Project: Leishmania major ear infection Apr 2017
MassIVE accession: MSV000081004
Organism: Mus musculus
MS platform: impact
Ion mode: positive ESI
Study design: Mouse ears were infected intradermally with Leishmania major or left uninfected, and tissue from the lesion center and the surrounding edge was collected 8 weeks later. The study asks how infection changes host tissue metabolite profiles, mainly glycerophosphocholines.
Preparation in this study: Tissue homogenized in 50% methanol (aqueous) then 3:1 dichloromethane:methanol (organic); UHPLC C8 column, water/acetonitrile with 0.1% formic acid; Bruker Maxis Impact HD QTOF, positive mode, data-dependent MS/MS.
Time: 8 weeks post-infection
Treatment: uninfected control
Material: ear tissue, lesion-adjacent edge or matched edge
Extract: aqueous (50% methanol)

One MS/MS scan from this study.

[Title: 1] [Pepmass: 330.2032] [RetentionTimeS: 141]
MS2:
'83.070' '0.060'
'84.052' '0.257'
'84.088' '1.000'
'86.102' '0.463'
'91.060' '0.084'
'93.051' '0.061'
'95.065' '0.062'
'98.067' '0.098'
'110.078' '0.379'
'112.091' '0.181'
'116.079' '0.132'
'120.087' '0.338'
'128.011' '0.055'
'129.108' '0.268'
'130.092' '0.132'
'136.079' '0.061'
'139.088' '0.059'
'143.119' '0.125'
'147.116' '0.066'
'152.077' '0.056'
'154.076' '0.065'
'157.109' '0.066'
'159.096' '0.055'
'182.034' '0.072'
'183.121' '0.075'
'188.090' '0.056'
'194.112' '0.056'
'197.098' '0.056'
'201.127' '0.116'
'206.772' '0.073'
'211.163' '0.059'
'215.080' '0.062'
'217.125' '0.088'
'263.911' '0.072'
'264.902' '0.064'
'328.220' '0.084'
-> Tentative composition C15H28N3O5+. The call may need more than this one scan. Some main peaks are unassigned, so the spectrum may be mixed.
